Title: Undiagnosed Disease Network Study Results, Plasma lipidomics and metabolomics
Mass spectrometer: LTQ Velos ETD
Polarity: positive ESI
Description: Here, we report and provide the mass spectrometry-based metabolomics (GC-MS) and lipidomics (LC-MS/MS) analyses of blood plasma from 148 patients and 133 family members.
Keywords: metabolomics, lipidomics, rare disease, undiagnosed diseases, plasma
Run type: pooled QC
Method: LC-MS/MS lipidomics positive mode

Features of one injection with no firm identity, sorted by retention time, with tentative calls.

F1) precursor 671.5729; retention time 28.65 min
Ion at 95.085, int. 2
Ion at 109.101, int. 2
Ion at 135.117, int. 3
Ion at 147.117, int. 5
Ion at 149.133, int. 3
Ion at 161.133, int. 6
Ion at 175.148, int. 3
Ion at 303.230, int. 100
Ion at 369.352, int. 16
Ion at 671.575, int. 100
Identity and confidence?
Tentatively the lipid CE 18:2 (C45H76O2, [M+Na]+).
Peaks:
671.575 = C45H76NaO2+ (precursor)
369.352 = C27H45+
303.230 = C18H32NaO2+
161.133 = C12H17+
147.117 = C11H15+

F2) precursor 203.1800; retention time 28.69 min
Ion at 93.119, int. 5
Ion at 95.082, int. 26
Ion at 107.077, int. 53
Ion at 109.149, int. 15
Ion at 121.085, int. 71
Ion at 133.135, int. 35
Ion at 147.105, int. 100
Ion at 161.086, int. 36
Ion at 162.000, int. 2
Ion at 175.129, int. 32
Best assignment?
Ion formula probably C15H23+. A better scan would help confirm this. Some main peaks are unassigned, so the spectrum may be mixed.

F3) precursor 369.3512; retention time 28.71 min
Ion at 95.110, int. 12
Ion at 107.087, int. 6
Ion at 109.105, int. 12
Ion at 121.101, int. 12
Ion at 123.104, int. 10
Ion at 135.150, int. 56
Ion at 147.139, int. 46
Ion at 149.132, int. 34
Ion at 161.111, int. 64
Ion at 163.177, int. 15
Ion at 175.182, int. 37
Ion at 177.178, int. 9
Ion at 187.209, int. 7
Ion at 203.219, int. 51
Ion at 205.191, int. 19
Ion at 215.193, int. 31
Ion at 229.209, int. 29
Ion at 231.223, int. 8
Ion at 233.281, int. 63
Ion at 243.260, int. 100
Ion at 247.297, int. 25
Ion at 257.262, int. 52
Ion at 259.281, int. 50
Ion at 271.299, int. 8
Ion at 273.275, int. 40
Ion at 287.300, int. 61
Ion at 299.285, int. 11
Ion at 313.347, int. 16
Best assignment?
Ion formula probably C27H45+. A better scan would help confirm this. Some main peaks are unassigned, so the spectrum may be mixed.

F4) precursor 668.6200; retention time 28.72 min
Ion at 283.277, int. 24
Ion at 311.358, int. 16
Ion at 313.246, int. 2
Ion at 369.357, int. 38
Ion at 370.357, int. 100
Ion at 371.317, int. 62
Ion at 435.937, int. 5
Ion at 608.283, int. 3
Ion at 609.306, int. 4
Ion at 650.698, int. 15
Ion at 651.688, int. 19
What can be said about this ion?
Ion formula probably C41H82NO5+. A better scan would help confirm this. Some main peaks are unassigned, so the spectrum may be mixed.

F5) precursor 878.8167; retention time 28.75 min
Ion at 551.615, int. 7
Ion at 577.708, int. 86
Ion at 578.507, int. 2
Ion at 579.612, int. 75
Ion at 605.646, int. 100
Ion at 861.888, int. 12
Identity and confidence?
Ion formula probably C55H108NO6+.

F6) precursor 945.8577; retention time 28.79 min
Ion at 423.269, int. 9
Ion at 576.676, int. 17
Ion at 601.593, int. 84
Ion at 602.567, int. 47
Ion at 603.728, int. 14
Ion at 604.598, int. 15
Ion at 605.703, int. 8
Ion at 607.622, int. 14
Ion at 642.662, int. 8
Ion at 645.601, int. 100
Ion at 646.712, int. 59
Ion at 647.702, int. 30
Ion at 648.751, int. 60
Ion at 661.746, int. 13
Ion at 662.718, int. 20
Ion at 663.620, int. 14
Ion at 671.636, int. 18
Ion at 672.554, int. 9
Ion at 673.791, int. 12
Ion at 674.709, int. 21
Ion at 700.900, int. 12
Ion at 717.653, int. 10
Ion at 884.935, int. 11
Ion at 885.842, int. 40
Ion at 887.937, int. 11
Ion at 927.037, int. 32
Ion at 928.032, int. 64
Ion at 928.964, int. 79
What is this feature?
Ion formula probably C59H113N2O6+. This ion alone may not settle the call.

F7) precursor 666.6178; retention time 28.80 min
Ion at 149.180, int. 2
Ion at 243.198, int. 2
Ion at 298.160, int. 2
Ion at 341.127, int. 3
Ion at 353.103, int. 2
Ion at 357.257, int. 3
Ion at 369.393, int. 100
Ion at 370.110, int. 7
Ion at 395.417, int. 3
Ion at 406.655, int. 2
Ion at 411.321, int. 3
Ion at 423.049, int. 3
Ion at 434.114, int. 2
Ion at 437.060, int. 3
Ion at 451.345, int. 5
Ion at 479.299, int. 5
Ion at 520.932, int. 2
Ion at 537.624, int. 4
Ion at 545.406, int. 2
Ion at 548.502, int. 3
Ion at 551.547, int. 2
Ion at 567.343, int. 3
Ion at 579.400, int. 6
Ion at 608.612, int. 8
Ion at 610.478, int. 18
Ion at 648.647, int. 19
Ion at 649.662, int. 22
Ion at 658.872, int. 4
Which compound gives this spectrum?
Ion formula probably C45H80NO2+. A better scan would help confirm this. Some main peaks are unassigned, so the spectrum may be mixed.

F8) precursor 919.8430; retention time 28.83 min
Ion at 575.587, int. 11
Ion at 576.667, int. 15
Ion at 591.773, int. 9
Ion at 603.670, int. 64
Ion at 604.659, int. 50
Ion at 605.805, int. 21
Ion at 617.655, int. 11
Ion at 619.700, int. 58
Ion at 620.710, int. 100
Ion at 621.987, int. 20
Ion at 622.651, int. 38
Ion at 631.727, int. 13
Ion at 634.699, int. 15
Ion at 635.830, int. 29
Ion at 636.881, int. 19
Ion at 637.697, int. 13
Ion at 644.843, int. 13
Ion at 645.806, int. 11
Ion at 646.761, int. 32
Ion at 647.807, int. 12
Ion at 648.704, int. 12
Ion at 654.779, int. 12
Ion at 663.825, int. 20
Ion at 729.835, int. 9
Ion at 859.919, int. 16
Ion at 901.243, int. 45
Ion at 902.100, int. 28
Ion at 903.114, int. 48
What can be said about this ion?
Ion formula probably C57H111N2O6+. This ion alone may not settle the call.
